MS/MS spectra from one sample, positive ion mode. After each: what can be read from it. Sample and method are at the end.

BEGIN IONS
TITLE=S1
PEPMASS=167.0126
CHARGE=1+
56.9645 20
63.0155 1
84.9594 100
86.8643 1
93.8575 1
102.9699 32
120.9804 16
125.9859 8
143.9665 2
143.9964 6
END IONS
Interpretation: Reads as inorganic or metal-containing ion. Eluted at 10.7 min. Energy setting: 35.

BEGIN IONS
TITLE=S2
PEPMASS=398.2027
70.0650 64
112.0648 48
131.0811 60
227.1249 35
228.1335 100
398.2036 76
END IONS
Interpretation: C17H28N5O6+; most likely C17H27N5O6 as [M+H]+. No structure assigned. Class: Carboxylic acids and derivatives. A better scan would help confirm this. Eluted at 10.7 min. Energy setting: 35.
Peak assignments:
  70.0650: C4H8N+
  131.0811: C5H11N2O2+
  227.1249: C10H17N3O3+•
  228.1335: C10H18N3O3+ (loss of C7H10N2O3)
  398.2036: C17H28N5O6+ precursor

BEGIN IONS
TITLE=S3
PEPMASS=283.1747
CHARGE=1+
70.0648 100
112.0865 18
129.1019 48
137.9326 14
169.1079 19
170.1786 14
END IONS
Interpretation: Unknown. The spectrum may be mixed. Eluted at 10.7 min. Energy setting: 35.

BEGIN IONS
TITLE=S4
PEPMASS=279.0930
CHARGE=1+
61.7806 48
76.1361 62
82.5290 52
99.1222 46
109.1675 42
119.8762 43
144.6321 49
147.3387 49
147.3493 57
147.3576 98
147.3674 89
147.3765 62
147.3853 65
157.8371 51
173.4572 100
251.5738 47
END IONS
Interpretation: Tentative composition C8H15N4O7+. Much of the strong signal is not assigned to this ion. Eluted at 10.7 min. Energy setting: 35.

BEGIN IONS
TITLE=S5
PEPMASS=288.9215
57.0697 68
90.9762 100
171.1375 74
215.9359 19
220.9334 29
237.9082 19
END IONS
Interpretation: Unknown. Eluted at 10.7 min. Energy setting: 35.

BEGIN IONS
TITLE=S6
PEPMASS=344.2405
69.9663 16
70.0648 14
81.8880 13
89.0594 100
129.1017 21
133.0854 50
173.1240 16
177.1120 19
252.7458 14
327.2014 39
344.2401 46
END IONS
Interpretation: Not annotated. The spectrum may be mixed. Eluted at 10.7 min. Energy setting: 35.

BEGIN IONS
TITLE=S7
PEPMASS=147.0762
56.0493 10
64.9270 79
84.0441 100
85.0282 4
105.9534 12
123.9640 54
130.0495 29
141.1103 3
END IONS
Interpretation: Composition C5H11N2O3+; not identified further. A better scan would help confirm this. Much of the strong signal is not assigned to this ion. The spectrum may be mixed. Eluted at 10.7 min. Energy setting: 35.

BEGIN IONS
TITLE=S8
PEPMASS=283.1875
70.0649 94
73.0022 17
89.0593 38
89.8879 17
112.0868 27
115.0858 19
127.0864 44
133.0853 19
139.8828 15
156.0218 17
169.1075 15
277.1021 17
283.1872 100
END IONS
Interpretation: C12H23N6O2+; most likely C12H22N6O2 as [M+H]+. No structure assigned. Class: Carboxylic acids and derivatives. The spectrum may be mixed. Eluted at 10.6 min. Energy setting: 35.
Peak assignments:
  70.0649: C4H8N+
  112.0868: C5H10N3+ (loss of C7H13N3O2)
  115.0858: C5H11N2O+ (loss of C7H12N4O)
  127.0864: C6H11N2O+ (loss of C6H12N4O)
  169.1075: C7H13N4O+ (loss of C5H10N2O)
  283.1872: C12H23N6O2+ precursor

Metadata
Acquired on: Obitrap ID-X Tribrid
Study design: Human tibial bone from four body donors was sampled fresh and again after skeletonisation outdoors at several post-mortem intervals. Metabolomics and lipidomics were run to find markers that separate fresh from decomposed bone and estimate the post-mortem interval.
Run type: pooled QC
Method: HILIC, positive ESI, metabolomics
Run details: material: Bone
Project: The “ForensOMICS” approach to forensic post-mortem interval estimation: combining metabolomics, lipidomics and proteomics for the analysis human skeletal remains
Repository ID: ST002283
